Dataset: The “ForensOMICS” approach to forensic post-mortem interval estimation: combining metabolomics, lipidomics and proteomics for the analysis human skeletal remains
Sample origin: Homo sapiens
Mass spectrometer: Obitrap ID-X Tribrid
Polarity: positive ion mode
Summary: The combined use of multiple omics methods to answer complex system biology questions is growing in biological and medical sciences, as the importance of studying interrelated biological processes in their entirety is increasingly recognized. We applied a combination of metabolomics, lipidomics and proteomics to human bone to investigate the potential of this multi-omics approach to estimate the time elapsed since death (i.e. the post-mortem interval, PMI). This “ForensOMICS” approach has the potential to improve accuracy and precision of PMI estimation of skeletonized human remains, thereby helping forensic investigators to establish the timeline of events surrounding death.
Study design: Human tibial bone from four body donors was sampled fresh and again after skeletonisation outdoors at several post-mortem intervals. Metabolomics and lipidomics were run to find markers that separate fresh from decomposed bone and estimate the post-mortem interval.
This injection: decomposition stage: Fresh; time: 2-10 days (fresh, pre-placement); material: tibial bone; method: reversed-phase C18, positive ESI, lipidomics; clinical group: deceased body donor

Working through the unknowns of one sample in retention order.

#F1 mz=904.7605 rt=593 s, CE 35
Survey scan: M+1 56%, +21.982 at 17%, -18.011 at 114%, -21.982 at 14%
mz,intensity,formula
869.7250,10,C55H97O7+
853.7275,54,
835.7173,11,
631.4913,9,C39H67O6+
615.4988,41,C39H67O5+
613.4825,14,
601.5189,9,C39H69O4+
599.5037,51,C39H67O4+
597.4868,11,
589.4819,11,C37H65O5+
587.4669,52,C37H63O5+
577.5188,21,C37H69O4+
575.5035,100,C37H67O4+
573.4875,36,C37H65O4+
571.4721,48,C37H63O4+
339.2905,12,C21H39O3+
317.2469,11,C21H33O2+
311.2585,9,C19H35O3+
277.2164,21,C18H29O2+
275.2007,10,C18H27O2+
261.2214,36,C18H29O+
243.2104,15,C18H27+
237.2215,9,C16H29O+
163.1480,8,C12H19+
149.1324,18,C11H17+
147.1166,9,C11H15+
135.1166,21,C10H15+
133.0857,10,
131.0853,10,C10H11+
121.1010,21,C9H13+
119.0854,11,C9H11+
109.1010,18,C8H13+
107.0853,14,C8H11+
97.1010,10,C7H13+
95.0853,32,C7H11+
93.0697,23,C7H9+
Identity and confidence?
Tentative composition C55H102NO8+.

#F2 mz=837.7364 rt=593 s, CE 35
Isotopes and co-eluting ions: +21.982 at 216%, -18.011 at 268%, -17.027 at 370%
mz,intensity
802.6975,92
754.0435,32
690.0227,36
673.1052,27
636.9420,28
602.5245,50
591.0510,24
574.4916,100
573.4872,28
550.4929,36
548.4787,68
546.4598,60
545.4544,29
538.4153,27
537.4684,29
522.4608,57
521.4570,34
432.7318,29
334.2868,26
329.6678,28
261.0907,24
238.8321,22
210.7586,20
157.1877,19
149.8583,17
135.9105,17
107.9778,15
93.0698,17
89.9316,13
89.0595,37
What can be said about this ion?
Tentative composition C55H97O5+. This scan alone may not settle the call.

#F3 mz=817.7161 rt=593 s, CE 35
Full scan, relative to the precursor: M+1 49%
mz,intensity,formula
817.7178,7,C47H98N2O6P+ (precursor)
184.0736,100,C5H15NO4P+
124.9999,6,C2H6O4P+
What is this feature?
Ion C47H98N2O6P+, likely [M+H]+ of C47H97N2O6P; structure open.

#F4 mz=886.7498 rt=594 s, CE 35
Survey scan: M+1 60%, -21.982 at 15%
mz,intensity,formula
851.7126,100,C55H95O6+
833.7029,17,C55H93O5+
615.4971,15,C39H67O5+
613.4832,21,C39H65O5+
597.4890,39,C39H65O4+
595.4732,36,
589.4786,9,
587.4684,25,C37H63O5+
575.5037,87,C37H67O4+
573.4878,20,C37H65O4+
571.4726,29,C37H63O4+
569.4573,38,C37H61O4+
559.4367,13,C35H59O5+
547.4728,21,C35H63O4+
339.2896,8,C21H39O3+
315.2324,17,C21H31O2+
311.2582,11,C19H35O3+
277.2165,19,C18H29O2+
261.2217,9,C18H29O+
259.2059,79,C18H27O+
241.1952,17,C18H25+
161.1325,11,C12H17+
159.1170,12,C12H15+
149.1324,10,C11H17+
147.1169,18,C11H15+
145.1011,11,C11H13+
135.1169,18,C10H15+
133.1012,18,
131.0855,12,C10H11+
121.1011,17,C9H13+
119.0855,12,C9H11+
109.1012,16,C8H13+
107.0854,11,C8H11+
105.0698,17,C8H9+
95.0855,20,C7H11+
93.0698,17,C7H9+
What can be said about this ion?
Tentative composition C55H100NO7+.

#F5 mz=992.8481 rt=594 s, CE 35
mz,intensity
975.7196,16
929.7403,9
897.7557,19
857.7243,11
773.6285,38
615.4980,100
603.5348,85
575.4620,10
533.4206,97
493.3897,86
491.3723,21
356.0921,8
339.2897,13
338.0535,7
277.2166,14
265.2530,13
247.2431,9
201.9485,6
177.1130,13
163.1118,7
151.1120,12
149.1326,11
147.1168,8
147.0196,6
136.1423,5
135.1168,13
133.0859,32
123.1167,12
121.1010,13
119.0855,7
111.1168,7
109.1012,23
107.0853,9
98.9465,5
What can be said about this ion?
By mass alone: 163.1118 C11H15O+, 151.1120 C10H15O+, 149.1326 C11H17+, 147.1168 C11H15+, 135.1168 C10H15+, 123.1167 C9H15+, 121.1010 C9H13+, 119.0855 C9H11+, 111.1168 C8H15+, 109.1012 C8H13+, 107.0853 C8H11+. No formula scored well. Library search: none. The spectrum may be mixed.

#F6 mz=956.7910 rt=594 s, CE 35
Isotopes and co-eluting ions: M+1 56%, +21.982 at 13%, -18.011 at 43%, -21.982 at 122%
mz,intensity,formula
905.7600,24,
879.7426,84,
877.7277,26,
641.5134,76,C39H70NaO5+
639.4955,21,C39H68NaO5+
631.4933,31,C39H67O6+
615.4993,44,C39H67O5+
613.4825,53,C37H66NaO5+
603.5329,100,
601.5197,90,C39H69O4+
599.5034,87,C39H67O4+
597.4885,55,
577.5192,60,C37H69O4+
563.5414,40,C37H71O3+
407.9378,20,
339.2897,35,C21H39O3+
337.2742,24,C21H37O3+
303.2310,22,C20H31O2+
278.1681,19,
261.2226,36,
251.8258,19,
211.8681,18,
187.1483,17,C14H19+
177.1277,19,C12H17O+
173.1331,26,C13H17+
157.1010,23,C12H13+
135.1169,34,C10H15+
133.1009,20,
128.0621,12,C10H8+•
121.1012,32,C9H13+
119.0856,13,C9H11+
117.0696,17,C9H9+
109.1010,23,C8H13+
107.0855,16,C8H11+
99.9603,11,
97.1013,15,C7H13+
Annotation?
Tentative composition C57H107NNaO8+. Another ion of the same compound would help confirm this.

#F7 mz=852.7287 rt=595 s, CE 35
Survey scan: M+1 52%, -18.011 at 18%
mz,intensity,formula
783.6884,7,
589.4832,53,
577.5206,8,C37H69O4+
573.4885,36,
561.4520,54,
549.4886,20,C35H65O4+
545.4575,39,
535.4371,5,C33H59O5+
523.4731,100,C33H63O4+
521.4576,10,C33H61O4+
519.4412,10,C33H59O4+
313.2740,9,C19H37O3+
285.2429,8,C17H33O3+
277.2164,37,C18H29O2+
261.2216,29,C18H29O+
259.2056,10,C18H27O+
243.2106,11,C18H27+
239.2374,6,C16H31O+
211.2061,6,C14H27O+
163.1480,6,C12H19+
151.1116,5,C10H15O+
149.1323,11,C11H17+
147.1167,7,C11H15+
145.1017,5,C11H13+
135.1167,10,C10H15+
133.1011,8,
123.1168,7,C9H15+
121.1010,8,C9H13+
119.0853,7,C9H11+
109.1010,12,C8H13+
107.0854,9,C8H11+
105.0698,5,C8H9+
95.0854,27,C7H11+
95.0491,6,C6H7O+
93.0698,12,C7H9+
91.0541,7,C7H7+
Which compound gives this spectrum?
Ion C51H98NO8+, likely [M+NH4]+ of C51H94O8; structure open.

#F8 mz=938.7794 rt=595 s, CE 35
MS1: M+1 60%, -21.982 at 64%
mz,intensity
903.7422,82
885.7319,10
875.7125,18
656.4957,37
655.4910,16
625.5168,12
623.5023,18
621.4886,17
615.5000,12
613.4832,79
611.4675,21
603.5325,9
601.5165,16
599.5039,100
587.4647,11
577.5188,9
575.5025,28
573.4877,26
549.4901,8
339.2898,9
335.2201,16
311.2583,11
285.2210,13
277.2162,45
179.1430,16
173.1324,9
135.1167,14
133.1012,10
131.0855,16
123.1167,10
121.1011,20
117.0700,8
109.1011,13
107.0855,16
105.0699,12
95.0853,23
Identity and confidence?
Neutral losses: H2O + NH3 to 903.7422. By mass alone: 173.1324 C13H17+, 135.1167 C10H15+, 131.0855 C10H11+, 123.1167 C9H15+, 121.1011 C9H13+, 117.0700 C9H9+, 109.1011 C8H13+, 107.0855 C8H11+, 105.0699 C8H9+, 95.0853 C7H11+. No formula scored well. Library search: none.
